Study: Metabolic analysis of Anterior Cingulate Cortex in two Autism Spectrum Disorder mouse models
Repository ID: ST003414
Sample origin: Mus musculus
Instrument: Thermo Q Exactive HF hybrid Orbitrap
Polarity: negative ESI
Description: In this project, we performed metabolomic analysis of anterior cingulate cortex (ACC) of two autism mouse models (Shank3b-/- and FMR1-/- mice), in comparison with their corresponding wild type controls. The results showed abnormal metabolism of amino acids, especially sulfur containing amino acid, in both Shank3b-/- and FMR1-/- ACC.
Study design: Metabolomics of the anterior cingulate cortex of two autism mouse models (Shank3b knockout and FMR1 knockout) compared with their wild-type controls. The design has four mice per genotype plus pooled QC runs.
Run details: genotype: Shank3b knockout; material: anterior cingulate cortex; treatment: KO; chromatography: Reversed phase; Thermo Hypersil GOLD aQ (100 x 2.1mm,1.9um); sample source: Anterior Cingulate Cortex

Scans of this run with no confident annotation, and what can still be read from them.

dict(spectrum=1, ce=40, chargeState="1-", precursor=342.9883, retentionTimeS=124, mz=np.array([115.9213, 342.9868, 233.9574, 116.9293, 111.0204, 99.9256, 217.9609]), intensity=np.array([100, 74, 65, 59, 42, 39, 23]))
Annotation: Likely inorganic or metal-containing ion. Confidence 0.80.

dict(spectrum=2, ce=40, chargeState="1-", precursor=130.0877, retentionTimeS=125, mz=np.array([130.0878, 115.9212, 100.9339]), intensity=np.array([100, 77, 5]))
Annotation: Ion formula probably C6H12NO2-.

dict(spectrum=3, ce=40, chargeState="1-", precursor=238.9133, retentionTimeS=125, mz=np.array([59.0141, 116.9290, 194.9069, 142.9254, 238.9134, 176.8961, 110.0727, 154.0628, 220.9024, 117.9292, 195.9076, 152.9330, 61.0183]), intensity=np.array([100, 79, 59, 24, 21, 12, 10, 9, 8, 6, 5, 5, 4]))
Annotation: Likely inorganic or metal-containing ion. Confidence 0.80. The spectrum may be mixed.

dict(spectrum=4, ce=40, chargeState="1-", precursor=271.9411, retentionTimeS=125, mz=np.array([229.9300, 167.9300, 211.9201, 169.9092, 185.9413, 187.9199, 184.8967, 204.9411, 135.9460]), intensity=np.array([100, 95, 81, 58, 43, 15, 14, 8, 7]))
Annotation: Likely inorganic or metal-containing ion. Confidence 0.80.

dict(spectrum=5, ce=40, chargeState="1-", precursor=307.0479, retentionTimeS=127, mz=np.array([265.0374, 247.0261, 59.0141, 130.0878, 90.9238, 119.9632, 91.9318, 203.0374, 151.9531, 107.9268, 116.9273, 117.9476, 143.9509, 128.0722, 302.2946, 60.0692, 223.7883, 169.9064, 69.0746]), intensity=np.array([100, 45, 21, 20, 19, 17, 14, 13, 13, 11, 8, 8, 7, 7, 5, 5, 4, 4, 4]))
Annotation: Ion formula probably C14H11O8-.

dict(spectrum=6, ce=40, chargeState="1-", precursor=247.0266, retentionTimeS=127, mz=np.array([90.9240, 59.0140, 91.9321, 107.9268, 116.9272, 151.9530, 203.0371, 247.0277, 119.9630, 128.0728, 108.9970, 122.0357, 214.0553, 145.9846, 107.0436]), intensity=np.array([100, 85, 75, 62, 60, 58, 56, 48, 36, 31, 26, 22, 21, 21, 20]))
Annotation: Likely inorganic or metal-containing ion. Confidence 0.80.

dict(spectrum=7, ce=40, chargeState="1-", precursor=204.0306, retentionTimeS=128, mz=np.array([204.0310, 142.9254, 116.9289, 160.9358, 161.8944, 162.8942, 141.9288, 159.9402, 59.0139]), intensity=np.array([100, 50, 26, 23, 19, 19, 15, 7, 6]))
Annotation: Likely inorganic or metal-containing ion. Confidence 0.80.

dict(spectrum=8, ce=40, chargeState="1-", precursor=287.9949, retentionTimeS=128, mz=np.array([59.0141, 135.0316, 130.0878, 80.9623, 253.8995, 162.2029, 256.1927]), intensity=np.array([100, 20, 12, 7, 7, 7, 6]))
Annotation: Formula: undetermined. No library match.

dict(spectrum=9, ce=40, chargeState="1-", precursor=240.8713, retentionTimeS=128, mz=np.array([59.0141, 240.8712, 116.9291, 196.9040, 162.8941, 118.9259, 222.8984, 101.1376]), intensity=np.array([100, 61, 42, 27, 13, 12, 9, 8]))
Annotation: Likely inorganic or metal-containing ion. Confidence 0.80. The spectrum may be mixed.

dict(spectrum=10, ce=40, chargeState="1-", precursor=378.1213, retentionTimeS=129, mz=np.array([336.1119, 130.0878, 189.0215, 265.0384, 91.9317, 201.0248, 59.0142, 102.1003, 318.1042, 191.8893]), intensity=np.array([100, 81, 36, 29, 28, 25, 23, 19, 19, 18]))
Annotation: Mass differences fit C2H2O to 336.1119. Formula: undetermined. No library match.

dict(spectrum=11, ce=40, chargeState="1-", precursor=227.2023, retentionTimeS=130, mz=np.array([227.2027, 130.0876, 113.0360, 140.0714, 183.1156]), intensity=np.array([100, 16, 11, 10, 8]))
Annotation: Composition C14H27O2-; not identified further.

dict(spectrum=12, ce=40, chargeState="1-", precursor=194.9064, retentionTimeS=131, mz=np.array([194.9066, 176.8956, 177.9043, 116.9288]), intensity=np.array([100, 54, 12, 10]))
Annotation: Likely inorganic or metal-containing ion. Confidence 0.80.

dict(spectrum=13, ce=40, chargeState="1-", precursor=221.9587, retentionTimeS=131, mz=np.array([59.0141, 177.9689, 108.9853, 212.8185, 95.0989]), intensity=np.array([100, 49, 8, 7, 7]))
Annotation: Mass differences fit CO2 to 177.9689. Formula: undetermined. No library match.

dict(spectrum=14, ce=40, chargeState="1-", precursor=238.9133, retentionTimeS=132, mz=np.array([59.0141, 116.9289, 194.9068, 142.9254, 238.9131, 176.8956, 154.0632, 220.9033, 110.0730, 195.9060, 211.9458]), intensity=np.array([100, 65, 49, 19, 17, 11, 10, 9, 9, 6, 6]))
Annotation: Likely inorganic or metal-containing ion. Confidence 0.80. The spectrum may be mixed.

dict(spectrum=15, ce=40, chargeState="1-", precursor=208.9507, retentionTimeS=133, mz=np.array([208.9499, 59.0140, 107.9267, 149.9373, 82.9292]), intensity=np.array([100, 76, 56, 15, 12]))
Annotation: Likely inorganic or metal-containing ion. A better scan would help confirm this. Confidence 0.78.

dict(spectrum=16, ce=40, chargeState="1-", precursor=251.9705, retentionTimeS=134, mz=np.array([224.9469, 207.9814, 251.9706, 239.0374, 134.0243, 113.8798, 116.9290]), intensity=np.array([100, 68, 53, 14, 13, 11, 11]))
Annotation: Likely inorganic or metal-containing ion. Confidence 0.80.

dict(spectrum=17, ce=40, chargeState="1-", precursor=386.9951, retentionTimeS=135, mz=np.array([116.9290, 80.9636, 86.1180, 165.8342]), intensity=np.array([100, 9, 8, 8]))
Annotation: Likely inorganic or metal-containing ion. Confidence 0.65.

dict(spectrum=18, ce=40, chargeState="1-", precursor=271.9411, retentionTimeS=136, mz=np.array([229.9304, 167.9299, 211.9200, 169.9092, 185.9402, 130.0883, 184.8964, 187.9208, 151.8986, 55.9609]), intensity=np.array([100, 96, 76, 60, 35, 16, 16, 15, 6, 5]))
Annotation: Likely inorganic or metal-containing ion. Confidence 0.80.

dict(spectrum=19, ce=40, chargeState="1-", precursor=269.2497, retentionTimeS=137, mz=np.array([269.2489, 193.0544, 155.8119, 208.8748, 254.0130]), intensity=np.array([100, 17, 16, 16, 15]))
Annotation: Ion formula probably C17H33O2-.
